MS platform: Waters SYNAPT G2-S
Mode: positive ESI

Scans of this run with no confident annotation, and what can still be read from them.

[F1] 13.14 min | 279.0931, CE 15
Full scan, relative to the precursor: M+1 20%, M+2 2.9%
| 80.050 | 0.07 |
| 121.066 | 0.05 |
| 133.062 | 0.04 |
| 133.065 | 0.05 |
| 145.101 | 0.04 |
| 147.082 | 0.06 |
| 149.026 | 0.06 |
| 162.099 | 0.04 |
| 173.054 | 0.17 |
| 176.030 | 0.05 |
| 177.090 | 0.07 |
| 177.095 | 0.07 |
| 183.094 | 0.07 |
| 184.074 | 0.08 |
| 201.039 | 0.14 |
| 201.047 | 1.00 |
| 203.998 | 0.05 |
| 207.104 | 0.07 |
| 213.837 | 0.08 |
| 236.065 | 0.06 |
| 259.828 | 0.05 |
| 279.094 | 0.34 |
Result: [M+H]+ of C18H15OP; best candidate, uncertain: Triphenylphosphine oxide, O=P(c1ccccc1)(c1ccccc1)c1ccccc1. Confidence 0.62.
Ranked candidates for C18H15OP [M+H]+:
  Triphenylphosphine oxide, O=P(c1ccccc1)(c1ccccc1)c1ccccc1 (0.62)
  none of these (0.38)
Annotated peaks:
  279.094 C18H16OP+ (precursor)
  201.047 C12H10OP+ (C6H6 lost)

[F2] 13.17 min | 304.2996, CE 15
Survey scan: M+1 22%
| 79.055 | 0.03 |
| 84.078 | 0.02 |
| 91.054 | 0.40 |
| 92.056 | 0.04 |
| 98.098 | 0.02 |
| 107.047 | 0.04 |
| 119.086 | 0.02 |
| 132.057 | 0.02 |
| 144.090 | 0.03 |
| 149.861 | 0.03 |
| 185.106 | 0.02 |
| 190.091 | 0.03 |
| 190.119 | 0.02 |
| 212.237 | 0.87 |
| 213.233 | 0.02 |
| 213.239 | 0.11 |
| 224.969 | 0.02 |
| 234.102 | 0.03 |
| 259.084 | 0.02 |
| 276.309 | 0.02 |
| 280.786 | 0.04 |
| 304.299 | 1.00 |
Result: [M]+ of C21H38N; a weak lead is Benzododecinium, CCCCCCCCCCCC[N+](C)(C)Cc1ccccc1 or something close to it. Class: Benzene and substituted derivatives. This scan alone may not settle the call. Confidence 0.58.
Ranked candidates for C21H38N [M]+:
  Benzododecinium, CCCCCCCCCCCC[N+](C)(C)Cc1ccccc1 (0.58)
  benzyl-butyl-methyl-nonylazanium, CCCCCCCCC[N+](C)(CCCC)Cc1ccccc1 (0.04)
  none of these (0.38)
Annotated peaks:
  304.299 C21H38N+ (precursor)
  212.237 C14H30N+ (C7H8 lost)
  91.054 C7H7+

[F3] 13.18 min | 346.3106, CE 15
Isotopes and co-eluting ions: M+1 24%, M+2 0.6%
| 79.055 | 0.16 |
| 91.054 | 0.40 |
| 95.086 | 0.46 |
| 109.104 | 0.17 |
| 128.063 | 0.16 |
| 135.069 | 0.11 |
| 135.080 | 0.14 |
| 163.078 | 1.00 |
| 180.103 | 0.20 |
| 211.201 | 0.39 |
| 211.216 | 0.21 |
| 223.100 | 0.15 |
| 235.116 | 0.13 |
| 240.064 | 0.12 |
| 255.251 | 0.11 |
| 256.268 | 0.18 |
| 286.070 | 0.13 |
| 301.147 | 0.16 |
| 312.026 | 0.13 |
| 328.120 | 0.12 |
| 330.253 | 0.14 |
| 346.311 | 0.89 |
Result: By mass alone: 95.086 C7H11+, 79.055 C6H7+. No confident formula. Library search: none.

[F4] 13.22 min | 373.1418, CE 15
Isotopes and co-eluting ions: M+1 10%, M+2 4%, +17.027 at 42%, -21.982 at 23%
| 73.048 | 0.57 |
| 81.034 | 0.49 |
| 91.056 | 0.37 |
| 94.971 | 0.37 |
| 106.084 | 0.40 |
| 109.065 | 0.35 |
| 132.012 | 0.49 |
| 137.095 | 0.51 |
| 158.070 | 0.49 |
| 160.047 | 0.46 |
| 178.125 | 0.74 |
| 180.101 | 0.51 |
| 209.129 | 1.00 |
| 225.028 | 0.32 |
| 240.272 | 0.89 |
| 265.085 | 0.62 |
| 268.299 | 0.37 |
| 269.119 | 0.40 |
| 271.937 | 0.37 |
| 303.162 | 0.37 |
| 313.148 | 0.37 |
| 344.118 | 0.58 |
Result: By mass alone: 106.084 C4H12NO2+. No confident formula. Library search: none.

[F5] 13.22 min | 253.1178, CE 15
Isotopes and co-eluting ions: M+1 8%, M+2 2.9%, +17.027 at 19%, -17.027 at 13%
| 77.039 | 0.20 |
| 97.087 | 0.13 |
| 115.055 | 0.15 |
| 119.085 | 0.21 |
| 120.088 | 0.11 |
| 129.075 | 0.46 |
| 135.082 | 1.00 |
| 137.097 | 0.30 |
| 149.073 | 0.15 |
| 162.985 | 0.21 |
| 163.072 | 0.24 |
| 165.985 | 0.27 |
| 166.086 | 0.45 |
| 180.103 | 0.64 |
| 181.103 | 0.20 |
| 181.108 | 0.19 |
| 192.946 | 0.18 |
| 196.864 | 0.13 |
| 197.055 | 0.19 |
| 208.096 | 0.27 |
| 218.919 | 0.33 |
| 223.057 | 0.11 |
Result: Losses from the precursor: CH3NO to 208.096, C4H8 to 197.055. By mass alone: 137.097 C9H13O+. No confident formula. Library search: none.

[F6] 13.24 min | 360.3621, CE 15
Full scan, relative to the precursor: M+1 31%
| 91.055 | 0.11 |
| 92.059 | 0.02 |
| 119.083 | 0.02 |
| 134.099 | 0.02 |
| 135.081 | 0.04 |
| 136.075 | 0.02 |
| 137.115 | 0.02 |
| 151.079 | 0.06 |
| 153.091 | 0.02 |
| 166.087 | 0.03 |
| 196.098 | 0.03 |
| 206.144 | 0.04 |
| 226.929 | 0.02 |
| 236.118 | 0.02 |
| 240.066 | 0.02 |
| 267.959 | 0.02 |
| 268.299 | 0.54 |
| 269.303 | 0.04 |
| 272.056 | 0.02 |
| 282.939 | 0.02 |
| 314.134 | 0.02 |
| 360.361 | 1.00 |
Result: [M]+ of C25H46N; a weak lead is Cetalkonium, CCCCCCCCCCCCCCCC[N+](C)(C)Cc1ccccc1 or something close to it. Confidence 0.62.
Ranked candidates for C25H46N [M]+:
  Cetalkonium, CCCCCCCCCCCCCCCC[N+](C)(C)Cc1ccccc1 (0.62)
  none of these (0.38)
Annotated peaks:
  360.361 C25H46N+ (precursor)
  268.299 C18H38N+ (C7H8 lost)
  91.055 C7H7+

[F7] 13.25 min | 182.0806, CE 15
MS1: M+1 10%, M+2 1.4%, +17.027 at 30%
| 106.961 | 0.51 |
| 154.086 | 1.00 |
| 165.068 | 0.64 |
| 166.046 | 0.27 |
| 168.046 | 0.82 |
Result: Best ion formula, uncertain: C9H12NO3+. Some main peaks are unassigned, so the spectrum may be mixed.

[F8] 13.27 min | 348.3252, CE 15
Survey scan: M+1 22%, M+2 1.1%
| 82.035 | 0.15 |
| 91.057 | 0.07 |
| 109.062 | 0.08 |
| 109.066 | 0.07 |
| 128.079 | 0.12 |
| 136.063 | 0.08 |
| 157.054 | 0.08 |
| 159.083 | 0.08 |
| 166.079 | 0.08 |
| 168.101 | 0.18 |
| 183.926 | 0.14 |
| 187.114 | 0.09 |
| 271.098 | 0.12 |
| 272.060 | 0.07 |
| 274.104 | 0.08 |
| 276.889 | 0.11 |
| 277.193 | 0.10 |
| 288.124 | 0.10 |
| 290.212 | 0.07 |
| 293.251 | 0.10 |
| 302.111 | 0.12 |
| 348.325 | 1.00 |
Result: Best ion formula, uncertain: C23H42NO+. This spectrum alone may not be enough to confirm it. Some main peaks are unassigned, so the spectrum may be mixed.

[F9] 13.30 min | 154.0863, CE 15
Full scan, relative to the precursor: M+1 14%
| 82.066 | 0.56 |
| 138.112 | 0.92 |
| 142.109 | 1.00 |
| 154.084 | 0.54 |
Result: Best ion formula, uncertain: C8H12NO2+. Possibly formed in the source. Some main peaks are unassigned, so the spectrum may be mixed.

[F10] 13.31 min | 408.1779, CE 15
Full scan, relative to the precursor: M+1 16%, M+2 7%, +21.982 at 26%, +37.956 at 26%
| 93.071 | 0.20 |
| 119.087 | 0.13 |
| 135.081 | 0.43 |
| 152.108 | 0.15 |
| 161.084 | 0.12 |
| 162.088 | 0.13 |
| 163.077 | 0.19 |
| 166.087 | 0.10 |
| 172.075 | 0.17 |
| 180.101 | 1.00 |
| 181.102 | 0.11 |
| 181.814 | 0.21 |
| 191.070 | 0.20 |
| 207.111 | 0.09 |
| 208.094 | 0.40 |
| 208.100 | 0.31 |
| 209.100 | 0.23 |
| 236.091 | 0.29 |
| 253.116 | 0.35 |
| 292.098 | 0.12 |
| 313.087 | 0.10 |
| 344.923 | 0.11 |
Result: By mass alone: 152.108 C9H14NO+, 93.071 C7H9+. No confident formula. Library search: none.

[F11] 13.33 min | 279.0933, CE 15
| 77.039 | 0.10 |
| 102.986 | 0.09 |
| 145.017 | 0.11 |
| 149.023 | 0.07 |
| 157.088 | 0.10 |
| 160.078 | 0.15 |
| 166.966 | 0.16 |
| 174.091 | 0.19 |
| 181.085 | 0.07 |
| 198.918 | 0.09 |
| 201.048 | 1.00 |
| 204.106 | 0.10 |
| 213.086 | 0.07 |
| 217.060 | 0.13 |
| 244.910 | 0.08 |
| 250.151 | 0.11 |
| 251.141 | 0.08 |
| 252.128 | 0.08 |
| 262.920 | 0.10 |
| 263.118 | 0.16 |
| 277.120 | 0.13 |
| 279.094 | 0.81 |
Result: Best ion formula, uncertain: C18H16OP+.

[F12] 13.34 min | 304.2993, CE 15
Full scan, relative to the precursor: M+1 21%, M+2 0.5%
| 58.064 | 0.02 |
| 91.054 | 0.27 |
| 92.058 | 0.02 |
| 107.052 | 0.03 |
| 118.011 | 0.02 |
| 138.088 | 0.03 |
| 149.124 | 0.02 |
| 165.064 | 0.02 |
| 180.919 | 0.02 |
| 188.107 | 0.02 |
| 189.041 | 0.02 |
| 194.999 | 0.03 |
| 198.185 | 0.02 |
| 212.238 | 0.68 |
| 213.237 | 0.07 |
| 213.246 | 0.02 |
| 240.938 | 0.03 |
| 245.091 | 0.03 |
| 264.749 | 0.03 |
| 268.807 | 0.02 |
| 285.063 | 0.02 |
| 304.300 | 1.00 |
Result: Composition C21H38N+; not identified further. Class: Benzene and substituted derivatives. This scan alone may not settle the call. Confidence 0.97.
Annotated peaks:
  304.300 C21H38N+ (precursor)
  212.238 C14H30N+ (C7H8 lost)
  91.054 C7H7+

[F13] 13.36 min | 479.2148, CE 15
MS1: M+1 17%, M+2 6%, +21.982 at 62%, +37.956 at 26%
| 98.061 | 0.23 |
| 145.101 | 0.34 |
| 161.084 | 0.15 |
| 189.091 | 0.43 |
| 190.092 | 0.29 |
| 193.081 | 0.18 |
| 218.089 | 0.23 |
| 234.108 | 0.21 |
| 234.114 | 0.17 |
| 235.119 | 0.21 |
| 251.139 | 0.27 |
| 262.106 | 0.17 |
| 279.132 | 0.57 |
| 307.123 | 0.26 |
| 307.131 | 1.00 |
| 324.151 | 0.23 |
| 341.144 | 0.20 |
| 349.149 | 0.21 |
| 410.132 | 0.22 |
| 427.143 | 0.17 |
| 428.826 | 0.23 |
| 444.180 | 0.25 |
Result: Losses from the precursor: H2O + NH3 to 444.180. No confident formula. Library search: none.

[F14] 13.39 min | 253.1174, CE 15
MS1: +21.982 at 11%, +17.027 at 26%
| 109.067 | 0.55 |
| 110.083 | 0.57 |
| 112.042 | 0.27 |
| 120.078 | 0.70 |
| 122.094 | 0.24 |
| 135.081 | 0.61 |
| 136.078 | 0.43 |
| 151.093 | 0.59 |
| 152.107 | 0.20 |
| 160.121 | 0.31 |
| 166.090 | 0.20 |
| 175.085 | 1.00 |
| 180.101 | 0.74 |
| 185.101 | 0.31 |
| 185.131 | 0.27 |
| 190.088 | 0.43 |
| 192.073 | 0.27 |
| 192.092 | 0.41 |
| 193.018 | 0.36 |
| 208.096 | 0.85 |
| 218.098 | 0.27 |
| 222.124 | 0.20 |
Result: Losses from the precursor: CH3NO to 208.096. Formula candidates: C12H17N2O4+, score 0.16. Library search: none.

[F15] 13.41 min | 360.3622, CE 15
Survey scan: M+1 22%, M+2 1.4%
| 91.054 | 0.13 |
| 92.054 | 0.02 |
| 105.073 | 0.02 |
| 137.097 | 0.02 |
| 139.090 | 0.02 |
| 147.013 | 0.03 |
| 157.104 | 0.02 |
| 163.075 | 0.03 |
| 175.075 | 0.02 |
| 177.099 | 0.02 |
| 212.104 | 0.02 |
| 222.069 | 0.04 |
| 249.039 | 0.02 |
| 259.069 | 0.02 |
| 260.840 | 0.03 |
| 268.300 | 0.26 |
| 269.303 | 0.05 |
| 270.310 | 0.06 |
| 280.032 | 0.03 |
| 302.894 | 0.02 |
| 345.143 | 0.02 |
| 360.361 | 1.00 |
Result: [M]+ of C25H46N; a weak lead is Cetalkonium, CCCCCCCCCCCCCCCC[N+](C)(C)Cc1ccccc1 or something close to it. Class: Benzene and substituted derivatives. Confidence 0.62.
Ranked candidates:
  Cetalkonium, CCCCCCCCCCCCCCCC[N+](C)(C)Cc1ccccc1 as [M]+ (0.62)
  N-benzyloctadecan-1-amine, CCCCCCCCCCCCCCCCCCNCc1ccccc1 as [M+H]+ (0.03)
  none of these (0.35)
Annotated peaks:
  360.361 C25H46N+ (precursor)
  268.300 C18H38N+ (C7H8 lost)
  91.054 C7H7+
